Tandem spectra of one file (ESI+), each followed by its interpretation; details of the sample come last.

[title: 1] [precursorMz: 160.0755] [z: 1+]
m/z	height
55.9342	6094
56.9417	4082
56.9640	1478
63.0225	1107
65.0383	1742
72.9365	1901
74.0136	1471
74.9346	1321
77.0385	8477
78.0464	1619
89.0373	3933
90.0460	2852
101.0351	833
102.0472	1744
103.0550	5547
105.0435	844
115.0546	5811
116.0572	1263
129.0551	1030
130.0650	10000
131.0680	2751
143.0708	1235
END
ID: Mass differences fit CH2O to 130.0650, CH3NO to 115.0546. Small ions: 130.0650 C9H8N+, 129.0551 C6H9O3+, 115.0546 C9H7+, 77.0385 C6H5+, 65.0383 C5H5+, 63.0225 C5H3+. No confident formula. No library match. Retention time: 39 s.

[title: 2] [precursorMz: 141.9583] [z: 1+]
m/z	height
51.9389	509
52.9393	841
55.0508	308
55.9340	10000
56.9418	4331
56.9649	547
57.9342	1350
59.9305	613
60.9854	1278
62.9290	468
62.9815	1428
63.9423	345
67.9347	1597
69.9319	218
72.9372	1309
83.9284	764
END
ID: Reads as inorganic or metal-containing ion. Confidence 0.80. Retention time: 55 s.

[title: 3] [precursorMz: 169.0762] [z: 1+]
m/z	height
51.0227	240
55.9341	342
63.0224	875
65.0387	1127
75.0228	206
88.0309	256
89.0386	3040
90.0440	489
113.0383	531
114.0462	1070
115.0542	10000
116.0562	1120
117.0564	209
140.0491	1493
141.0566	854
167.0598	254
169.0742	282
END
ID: Tentatively Norharman, c1ccc2c(c1)[nH]c1cnccc12 (C11H8N2, [M+H]+). Likely class: Indoles and derivatives. Confidence 0.57. Retention time: 180 s.
Fragment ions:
  m/z 63.0224 C5H3+
  m/z 65.0387 C5H5+
  m/z 89.0386 C7H5+ (loss of C4H4N2)
  m/z 113.0383 C9H5+ (loss of C2H4N2)
  m/z 114.0462 C9H6+•
  m/z 115.0542 C9H7+ (loss of C2H2N2)
  m/z 140.0491 C10H6N+ (loss of CH3N)
  m/z 169.0742 C11H9N2+ (precursor)
Structure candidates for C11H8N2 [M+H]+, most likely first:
  Norharman, c1ccc2c(c1)[nH]c1cnccc12 (57%)
  5-Carboline, c1ccc2c(c1)[nH]c1ccncc12 (5%)
  something else (38%)

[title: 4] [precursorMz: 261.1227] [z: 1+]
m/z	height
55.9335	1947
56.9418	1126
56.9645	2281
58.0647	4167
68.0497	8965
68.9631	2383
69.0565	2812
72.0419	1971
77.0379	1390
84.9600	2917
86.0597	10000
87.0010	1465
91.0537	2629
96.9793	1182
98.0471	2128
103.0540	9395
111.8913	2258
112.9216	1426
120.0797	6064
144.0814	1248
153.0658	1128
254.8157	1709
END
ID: C14H17N2O3+; most likely C14H16N2O3 as [M+H]+. No structure assigned. Likely class: Carboxylic acids and derivatives. Confidence 0.84. Retention time: 193 s.
Fragment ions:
  m/z 58.0647 C3H8N+
  m/z 68.0497 C4H6N+
  m/z 77.0379 C6H5+
  m/z 86.0597 C4H8NO+
  m/z 91.0537 C7H7+
  m/z 103.0540 C8H7+
  m/z 120.0797 C8H10N+
  m/z 144.0814 C10H10N+
  m/z 153.0658 C7H9N2O2+
Structure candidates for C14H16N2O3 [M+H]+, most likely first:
  3S-hydroxylcyclo(S-Pro-S-Phe), O=C1NC(Cc2ccccc2)C(=O)N2C(O)CCC12 (7%)
  O=C1NC(Cc2ccccc2)C(=O)N2CCC(O)C12 (6%)
  something else (87%)

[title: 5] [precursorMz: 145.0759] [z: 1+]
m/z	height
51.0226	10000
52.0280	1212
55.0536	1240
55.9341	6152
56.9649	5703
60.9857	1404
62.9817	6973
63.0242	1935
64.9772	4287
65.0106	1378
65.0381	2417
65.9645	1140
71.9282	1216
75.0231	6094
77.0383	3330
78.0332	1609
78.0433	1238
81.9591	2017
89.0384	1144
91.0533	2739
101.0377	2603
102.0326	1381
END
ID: C9H9N2+; most likely C9H8N2 as [M+H]+. No structure assigned. Retention time: 209 s.

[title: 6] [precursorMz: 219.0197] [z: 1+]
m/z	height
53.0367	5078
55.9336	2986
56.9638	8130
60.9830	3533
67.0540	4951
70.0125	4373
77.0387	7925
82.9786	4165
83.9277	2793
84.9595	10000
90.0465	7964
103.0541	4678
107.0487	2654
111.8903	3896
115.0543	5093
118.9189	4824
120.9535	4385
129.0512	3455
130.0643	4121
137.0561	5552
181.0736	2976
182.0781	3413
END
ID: Small ions: 115.0543 C9H7+, 103.0541 C8H7+, 77.0387 C6H5+. No confident formula. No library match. Retention time: 273 s.

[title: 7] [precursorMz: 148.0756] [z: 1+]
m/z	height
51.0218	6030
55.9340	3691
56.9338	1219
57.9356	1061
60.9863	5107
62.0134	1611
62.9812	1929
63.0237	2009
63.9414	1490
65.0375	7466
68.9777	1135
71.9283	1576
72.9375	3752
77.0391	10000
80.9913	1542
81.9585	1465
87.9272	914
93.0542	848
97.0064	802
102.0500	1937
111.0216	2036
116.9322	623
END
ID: Ion formula C9H10NO+; adduct and structure open. Some main peaks are unassigned, so the spectrum may be mixed. Retention time: 282 s.

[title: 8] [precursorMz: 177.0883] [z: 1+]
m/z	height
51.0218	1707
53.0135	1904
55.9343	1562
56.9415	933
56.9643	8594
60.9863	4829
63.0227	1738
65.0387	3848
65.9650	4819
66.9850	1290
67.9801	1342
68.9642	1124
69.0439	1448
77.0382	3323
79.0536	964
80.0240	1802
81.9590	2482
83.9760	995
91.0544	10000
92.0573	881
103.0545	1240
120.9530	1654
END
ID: Tentative composition C7H9N6+. Some main peaks are unassigned, so the spectrum may be mixed. Retention time: 313 s.

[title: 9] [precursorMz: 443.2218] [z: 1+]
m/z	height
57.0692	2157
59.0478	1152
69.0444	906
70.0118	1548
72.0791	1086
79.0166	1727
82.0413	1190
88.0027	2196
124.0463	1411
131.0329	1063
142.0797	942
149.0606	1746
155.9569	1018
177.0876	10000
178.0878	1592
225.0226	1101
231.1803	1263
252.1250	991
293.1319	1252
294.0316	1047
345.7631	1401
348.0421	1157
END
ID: Small ions: 69.0444 C3H5N2+, 57.0692 C4H9+. No confident formula. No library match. Retention time: 408 s.

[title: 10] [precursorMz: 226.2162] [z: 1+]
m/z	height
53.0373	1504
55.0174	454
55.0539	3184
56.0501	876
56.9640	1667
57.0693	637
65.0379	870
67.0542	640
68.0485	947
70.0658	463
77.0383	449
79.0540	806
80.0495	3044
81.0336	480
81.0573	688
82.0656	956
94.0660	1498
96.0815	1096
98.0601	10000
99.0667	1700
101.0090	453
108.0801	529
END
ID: Tentative composition C14H28NO+. Confidence 0.82. Retention time: 414 s.
Fragment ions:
  m/z 55.0174 C3H3O+
  m/z 55.0539 C4H7+
  m/z 56.0501 C3H6N+
  m/z 57.0693 C4H9+
  m/z 65.0379 C5H5+
  m/z 67.0542 C5H7+
  m/z 68.0485 C4H6N+
  m/z 70.0658 C4H8N+
  m/z 77.0383 C6H5+
  m/z 79.0540 C6H7+
  m/z 80.0495 C5H6N+
  m/z 81.0336 C5H5O+
  m/z 82.0656 C5H8N+
  m/z 96.0815 C6H10N+
  m/z 98.0601 C5H8NO+
  m/z 108.0801 C7H10N+

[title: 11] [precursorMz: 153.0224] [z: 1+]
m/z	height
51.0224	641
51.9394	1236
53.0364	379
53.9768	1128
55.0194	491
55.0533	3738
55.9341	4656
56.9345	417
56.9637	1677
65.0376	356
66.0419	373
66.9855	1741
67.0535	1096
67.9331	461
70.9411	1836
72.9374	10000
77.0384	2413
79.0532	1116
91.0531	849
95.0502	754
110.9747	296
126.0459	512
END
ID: Small ions: 77.0384 C6H5+, 51.0224 C4H3+. No confident formula. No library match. Retention time: 449 s.

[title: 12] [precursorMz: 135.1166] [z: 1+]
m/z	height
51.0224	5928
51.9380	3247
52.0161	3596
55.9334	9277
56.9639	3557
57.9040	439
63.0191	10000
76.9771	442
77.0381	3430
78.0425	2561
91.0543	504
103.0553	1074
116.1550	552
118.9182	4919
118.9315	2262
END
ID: Tentative composition C10H15+. Some main peaks are unassigned, so the spectrum may be mixed. Retention time: 452 s.

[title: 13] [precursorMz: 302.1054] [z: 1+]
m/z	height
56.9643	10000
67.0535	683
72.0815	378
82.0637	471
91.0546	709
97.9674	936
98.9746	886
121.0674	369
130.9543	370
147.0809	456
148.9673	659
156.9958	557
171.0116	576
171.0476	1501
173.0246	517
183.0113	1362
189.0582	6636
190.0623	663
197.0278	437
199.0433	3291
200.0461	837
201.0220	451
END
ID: Small ions: 91.0546 C7H7+, 67.0535 C5H7+. No confident formula. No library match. Retention time: 455 s.

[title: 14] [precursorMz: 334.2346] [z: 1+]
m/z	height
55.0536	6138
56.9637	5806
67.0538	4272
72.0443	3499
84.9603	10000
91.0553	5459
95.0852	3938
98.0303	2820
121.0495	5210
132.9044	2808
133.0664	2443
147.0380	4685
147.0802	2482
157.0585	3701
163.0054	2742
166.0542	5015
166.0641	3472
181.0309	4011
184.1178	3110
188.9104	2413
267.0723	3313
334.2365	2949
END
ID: Small ions: 121.0495 C4H9O4+, 95.0852 C7H11+, 72.0443 C3H6NO+, 67.0538 C5H7+, 55.0536 C4H7+. No confident formula. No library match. Retention time: 485 s.

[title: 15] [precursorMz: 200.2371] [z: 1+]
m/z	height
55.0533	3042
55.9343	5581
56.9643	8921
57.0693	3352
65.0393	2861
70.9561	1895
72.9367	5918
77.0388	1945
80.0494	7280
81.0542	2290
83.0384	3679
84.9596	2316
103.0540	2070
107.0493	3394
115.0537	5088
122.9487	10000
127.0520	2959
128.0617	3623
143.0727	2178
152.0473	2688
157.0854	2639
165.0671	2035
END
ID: Tentative composition C13H30N+. Some main peaks are unassigned, so the spectrum may be mixed. Retention time: 494 s.

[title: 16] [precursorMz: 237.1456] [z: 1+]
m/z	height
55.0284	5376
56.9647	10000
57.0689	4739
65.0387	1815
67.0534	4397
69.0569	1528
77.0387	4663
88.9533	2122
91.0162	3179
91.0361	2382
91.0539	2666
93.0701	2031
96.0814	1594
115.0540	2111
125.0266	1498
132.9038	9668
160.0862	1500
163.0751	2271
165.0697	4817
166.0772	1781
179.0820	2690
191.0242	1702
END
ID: Small ions: 160.0862 C9H10N3+, 67.0534 C5H7+. No confident formula. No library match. Retention time: 513 s.

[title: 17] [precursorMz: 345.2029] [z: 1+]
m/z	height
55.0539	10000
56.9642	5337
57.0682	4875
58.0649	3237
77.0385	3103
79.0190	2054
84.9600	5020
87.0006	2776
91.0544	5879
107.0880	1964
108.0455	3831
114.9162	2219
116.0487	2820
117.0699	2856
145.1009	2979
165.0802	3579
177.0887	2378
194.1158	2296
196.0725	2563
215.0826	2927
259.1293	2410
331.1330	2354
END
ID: Tentative composition C19H30NaO4+. Some main peaks are unassigned, so the spectrum may be mixed. Retention time: 528 s.

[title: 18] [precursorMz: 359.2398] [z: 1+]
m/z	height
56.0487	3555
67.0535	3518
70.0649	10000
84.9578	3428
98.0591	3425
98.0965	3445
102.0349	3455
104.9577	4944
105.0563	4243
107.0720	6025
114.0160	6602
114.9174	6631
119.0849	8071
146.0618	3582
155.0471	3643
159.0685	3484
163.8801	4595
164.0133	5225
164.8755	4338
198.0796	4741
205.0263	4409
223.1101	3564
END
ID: Small ions: 119.0849 C9H11+, 98.0965 C6H12N+, 70.0649 C4H8N+, 67.0535 C5H7+, 56.0487 C3H6N+. No confident formula. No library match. Retention time: 599 s.

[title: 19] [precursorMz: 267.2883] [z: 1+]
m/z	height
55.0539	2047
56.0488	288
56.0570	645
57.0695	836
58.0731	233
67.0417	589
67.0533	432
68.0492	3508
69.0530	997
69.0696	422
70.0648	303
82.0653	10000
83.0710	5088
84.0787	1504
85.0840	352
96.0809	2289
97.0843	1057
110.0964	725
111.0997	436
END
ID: Tentative composition C18H36N+. The selected precursor is its M+1 isotope peak. Confidence 0.65. Retention time: 627 s.

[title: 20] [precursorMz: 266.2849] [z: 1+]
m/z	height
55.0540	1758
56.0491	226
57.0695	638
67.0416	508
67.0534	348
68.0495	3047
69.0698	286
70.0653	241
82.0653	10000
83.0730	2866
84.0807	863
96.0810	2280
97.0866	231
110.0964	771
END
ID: Tentatively 5-methyl-4-tridecyl-3,4-dihydro-2H-pyrrole, CCCCCCCCCCCCCC1CCN=C1C or a related isomer (C18H35N, [M+H]+). Confidence 0.58. Retention time: 629 s.
Fragment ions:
  m/z 55.0540 C4H7+
  m/z 57.0695 C4H9+
  m/z 68.0495 C4H6N+
  m/z 82.0653 C5H8N+
  m/z 84.0807 C5H10N+
  m/z 96.0810 C6H10N+
  m/z 110.0964 C7H12N+
Structure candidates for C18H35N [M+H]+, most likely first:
  5-methyl-4-tridecyl-3,4-dihydro-2H-pyrrole, CCCCCCCCCCCCCC1CCN=C1C (58%)
  6-tridecyl-2,3,4,5-tetrahydropyridine, CCCCCCCCCCCCCC1=NCCCC1 (5%)
  something else (37%)

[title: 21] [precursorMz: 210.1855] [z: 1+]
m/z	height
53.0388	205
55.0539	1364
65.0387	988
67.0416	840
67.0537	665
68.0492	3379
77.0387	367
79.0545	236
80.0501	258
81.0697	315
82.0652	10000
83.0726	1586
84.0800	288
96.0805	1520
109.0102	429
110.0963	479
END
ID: Tentative composition C13H24NO+. Confidence 0.65. Retention time: 655 s.
Fragment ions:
  m/z 55.0539 C4H7+
  m/z 65.0387 C5H5+
  m/z 67.0537 C5H7+
  m/z 68.0492 C4H6N+
  m/z 82.0652 C5H8N+
  m/z 96.0805 C6H10N+
  m/z 110.0963 C7H12N+

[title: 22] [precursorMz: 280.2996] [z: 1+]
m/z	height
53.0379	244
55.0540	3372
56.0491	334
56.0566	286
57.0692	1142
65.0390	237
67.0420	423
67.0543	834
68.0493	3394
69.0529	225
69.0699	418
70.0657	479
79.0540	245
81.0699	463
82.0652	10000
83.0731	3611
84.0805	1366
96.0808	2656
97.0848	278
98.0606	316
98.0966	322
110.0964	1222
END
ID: C19H38N+; most likely C19H37N as [M+H]+. No structure assigned. Confidence 0.76. Retention time: 688 s.
Fragment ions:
  m/z 55.0540 C4H7+
  m/z 57.0692 C4H9+
  m/z 67.0543 C5H7+
  m/z 68.0493 C4H6N+
  m/z 69.0699 C5H9+
  m/z 70.0657 C4H8N+
  m/z 81.0699 C6H9+
  m/z 82.0652 C5H8N+
  m/z 84.0805 C5H10N+
  m/z 96.0808 C6H10N+
  m/z 110.0964 C7H12N+
Structure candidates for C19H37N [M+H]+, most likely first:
  CCCCCCCCCCCCCCC1CCN=C1C (in silico) (11%)
  6-tetradecyl-2,3,4,5-tetrahydropyridine, CCCCCCCCCCCCCCC1=NCCCC1 (6%)
  something else (83%)

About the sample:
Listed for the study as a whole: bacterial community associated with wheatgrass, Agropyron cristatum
Mass spectrometer: Agilent iFunnel 6550 Q-ToF LC/MS System
Study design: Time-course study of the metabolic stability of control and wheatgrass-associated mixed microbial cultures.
Preparation in this study: Agilent Eclipse C18 column (1.8 um, 2.1x50 mm), water/acetonitrile gradient with 0.1% formic acid, 2-98% in 18 min, 0.4 mL/min; Agilent 6550 Q-ToF, positive mode MS/MS.
Sample metadata: material: mixed microbial culture
Project: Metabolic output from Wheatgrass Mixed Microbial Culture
Keywords: stability, MMC
